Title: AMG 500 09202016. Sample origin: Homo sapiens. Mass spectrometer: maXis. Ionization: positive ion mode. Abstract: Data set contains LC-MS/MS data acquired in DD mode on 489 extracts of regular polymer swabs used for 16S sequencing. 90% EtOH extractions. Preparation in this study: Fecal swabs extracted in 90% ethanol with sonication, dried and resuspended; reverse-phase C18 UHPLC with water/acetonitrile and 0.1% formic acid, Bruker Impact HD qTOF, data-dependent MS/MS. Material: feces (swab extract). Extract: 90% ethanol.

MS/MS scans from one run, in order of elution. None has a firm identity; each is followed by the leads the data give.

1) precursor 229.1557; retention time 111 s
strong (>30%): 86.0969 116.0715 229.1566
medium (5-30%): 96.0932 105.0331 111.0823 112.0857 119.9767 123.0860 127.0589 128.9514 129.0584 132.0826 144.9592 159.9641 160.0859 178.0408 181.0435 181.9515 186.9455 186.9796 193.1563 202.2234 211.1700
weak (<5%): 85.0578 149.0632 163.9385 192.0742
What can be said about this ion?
Likely formula C11H20N2O3 ([M+H]+, ion C11H21N2O3+). Confidence 0.76.
Candidates for C11H20N2O3 [M+H]+, with the chance of each: Leucylproline, CC(C)CC(N)C(=O)N1CCCC1C(=O)O: 21%; H-Ile-Pro-OH, CCC(C)C(N)C(=O)N1CCCC1C(=O)O: 13%; other: 66%

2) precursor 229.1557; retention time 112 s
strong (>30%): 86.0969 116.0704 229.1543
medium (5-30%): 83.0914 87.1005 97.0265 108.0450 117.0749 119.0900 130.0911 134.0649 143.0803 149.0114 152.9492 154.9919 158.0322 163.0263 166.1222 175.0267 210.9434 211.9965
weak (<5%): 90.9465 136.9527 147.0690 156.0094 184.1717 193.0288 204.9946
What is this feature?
Main product ions: 166.1222 C10H16NO+, 116.0704 C5H10NO2+, 108.0450 C6H6NO+, 86.0969 C5H12N+. Likely formula C11H20N2O3 ([M+H]+, ion C11H21N2O3+). Class: Carboxylic acids and derivatives. Confidence 0.88.
Candidates for C11H20N2O3 [M+H]+, with the chance of each: H-Ile-Pro-OH, CCC(C)C(N)C(=O)N1CCCC1C(=O)O: 8%; Leucylproline, CC(C)CC(N)C(=O)N1CCCC1C(=O)O: 8%; other: 84%

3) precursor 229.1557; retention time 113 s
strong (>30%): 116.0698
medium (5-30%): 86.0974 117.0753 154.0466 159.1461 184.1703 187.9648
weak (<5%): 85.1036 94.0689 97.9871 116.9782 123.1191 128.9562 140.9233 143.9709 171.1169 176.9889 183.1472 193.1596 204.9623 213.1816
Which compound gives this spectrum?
Likely formula C11H20N2O3 ([M+H]+, ion C11H21N2O3+).

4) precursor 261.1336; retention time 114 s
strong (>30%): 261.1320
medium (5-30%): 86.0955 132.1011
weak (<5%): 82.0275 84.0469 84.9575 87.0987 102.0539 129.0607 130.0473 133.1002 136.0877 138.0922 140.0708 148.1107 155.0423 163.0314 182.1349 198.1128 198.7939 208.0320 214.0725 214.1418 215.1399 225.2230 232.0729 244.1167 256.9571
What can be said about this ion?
Low-mass fragments fit 140.0708 C7H10NO2+, 138.0922 C8H12NO+.

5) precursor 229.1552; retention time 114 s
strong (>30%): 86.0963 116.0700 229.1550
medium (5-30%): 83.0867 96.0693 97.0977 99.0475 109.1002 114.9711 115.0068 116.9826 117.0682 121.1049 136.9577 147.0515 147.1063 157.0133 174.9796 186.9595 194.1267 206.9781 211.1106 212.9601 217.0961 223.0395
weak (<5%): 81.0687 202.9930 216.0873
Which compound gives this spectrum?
Likely formula C11H20N2O3 ([M+H]+, ion C11H21N2O3+). A better scan would help confirm this. Confidence 0.82.
Candidates for C11H20N2O3 [M+H]+, with the chance of each: H-Ile-Pro-OH, CCC(C)C(N)C(=O)N1CCCC1C(=O)O: 7%; Leucylproline, CC(C)CC(N)C(=O)N1CCCC1C(=O)O: 7%; other: 86%

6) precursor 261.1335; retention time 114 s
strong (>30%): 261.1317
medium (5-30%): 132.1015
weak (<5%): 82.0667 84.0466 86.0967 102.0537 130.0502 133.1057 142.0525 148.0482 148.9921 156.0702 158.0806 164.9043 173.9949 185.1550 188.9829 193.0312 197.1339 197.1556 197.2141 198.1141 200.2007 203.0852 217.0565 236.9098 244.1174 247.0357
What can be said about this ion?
Low-mass fragments fit 86.0967 C5H12N+.

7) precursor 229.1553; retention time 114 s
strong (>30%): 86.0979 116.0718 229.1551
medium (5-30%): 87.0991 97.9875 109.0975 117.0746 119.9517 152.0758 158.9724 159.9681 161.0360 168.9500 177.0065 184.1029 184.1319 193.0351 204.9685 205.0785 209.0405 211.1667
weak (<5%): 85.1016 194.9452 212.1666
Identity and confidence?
Likely formula C11H20N2O3 ([M+H]+, ion C11H21N2O3+). Class: Carboxylic acids and derivatives. A better scan would help confirm this. Confidence 0.88.
Candidates for C11H20N2O3 [M+H]+, with the chance of each: Leucylproline, CC(C)CC(N)C(=O)N1CCCC1C(=O)O: 11%; H-Ile-Pro-OH, CCC(C)C(N)C(=O)N1CCCC1C(=O)O: 10%; other: 79%

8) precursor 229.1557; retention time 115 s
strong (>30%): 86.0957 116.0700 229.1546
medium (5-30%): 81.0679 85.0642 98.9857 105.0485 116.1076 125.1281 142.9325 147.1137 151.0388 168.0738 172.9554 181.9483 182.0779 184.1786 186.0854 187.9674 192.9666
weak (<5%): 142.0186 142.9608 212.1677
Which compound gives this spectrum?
Likely formula C11H20N2O3 ([M+H]+, ion C11H21N2O3+). A better scan would help confirm this. Confidence 0.85.
Candidates for C11H20N2O3 [M+H]+, with the chance of each: H-Ile-Pro-OH, CCC(C)C(N)C(=O)N1CCCC1C(=O)O: 28%; Leucylproline, CC(C)CC(N)C(=O)N1CCCC1C(=O)O: 18%; other: 54%

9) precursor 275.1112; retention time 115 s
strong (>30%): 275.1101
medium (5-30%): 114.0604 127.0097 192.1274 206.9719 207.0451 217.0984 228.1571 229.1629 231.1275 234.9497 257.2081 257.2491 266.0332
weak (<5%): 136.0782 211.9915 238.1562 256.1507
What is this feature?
Ion formula probably C10H20NaO7+. This ion alone may not settle the call.

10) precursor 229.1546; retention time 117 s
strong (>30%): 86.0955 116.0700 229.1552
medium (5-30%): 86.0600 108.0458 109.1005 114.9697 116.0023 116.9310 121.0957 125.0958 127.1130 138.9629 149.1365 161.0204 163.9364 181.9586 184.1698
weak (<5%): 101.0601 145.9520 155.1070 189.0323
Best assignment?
Likely formula C11H20N2O3 ([M+H]+, ion C11H21N2O3+). A better scan would help confirm this. Confidence 0.85.
Candidates for C11H20N2O3 [M+H]+, with the chance of each: H-Ile-Pro-OH, CCC(C)C(N)C(=O)N1CCCC1C(=O)O: 28%; Leucylproline, CC(C)CC(N)C(=O)N1CCCC1C(=O)O: 18%; other: 54%

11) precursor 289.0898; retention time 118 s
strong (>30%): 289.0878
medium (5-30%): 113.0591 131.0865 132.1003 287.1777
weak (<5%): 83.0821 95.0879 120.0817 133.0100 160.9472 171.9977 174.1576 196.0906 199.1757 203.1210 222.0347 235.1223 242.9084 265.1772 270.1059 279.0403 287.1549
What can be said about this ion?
Low-mass fragments fit 131.0865 C10H11+.

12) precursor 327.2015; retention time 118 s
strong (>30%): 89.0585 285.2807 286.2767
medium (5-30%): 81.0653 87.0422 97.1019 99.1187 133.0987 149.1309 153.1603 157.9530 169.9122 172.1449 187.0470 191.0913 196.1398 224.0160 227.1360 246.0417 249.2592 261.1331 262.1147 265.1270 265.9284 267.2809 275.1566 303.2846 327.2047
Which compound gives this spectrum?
Assigned ions: 261.1331 C12H21O6+, 97.1019 C7H13+. Ion formula probably C14H31O8+. Much of the strong signal is not assigned to this ion.

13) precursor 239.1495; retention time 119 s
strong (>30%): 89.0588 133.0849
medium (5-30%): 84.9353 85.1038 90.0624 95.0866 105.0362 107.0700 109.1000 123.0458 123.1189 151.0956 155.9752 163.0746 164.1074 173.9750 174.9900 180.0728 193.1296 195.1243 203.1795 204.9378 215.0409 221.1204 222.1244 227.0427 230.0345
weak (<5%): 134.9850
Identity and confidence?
Composition C10H23O6+; not identified further. A better scan would help confirm this.

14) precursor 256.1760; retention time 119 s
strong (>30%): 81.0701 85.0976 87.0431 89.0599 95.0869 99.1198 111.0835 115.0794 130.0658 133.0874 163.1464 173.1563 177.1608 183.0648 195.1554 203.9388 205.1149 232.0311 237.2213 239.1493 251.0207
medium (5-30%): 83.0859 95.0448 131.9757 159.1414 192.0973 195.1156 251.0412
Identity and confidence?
Mass differences fit NH3 to 239.1493. Ion formula probably C10H26NO6+. Much of the strong signal is not assigned to this ion.

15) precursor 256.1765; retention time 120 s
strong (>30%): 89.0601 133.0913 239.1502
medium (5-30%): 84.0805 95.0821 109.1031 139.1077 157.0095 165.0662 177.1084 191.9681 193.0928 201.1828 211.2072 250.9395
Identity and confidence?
Mass differences fit NH3 to 239.1502. Ion formula probably C10H26NO6+. A better scan would help confirm this. Much of the strong signal is not assigned to this ion.

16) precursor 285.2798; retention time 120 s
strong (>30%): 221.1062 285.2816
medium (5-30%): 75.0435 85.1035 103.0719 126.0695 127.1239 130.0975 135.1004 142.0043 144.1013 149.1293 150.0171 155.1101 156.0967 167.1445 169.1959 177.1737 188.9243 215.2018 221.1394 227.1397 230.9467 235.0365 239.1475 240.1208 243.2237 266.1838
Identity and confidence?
Low-mass fragments fit 169.1959 C12H25+.

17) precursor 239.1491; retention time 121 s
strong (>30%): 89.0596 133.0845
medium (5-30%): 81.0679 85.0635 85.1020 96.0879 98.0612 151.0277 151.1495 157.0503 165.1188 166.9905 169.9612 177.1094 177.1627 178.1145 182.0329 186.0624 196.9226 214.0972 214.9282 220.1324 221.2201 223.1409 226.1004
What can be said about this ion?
Main product ions: 89.0596 C4H9O2+, 85.1020 C6H13+. [M+H]+ of C10H22O6; a weak lead is pentaethylene glycol, OCCOCCOCCOCCOCCO or something close to it.

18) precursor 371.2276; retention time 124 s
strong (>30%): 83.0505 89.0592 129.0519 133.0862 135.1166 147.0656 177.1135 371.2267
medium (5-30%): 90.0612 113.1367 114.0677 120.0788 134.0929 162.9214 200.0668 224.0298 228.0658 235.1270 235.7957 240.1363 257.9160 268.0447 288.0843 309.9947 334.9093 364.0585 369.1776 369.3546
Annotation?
Ion formula probably C16H35O9+. A better scan would help confirm this.

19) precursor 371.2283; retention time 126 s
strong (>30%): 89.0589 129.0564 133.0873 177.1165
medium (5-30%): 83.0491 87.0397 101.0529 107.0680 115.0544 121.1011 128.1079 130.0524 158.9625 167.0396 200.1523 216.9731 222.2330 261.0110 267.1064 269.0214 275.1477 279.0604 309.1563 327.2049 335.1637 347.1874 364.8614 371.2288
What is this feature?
Peaks explained: 309.1563 C13H25O8+, 121.1011 C9H13+, 115.0544 C9H7+, 83.0491 C5H7O+. Ion formula probably C16H35O9+. Much of the strong signal is not assigned to this ion.
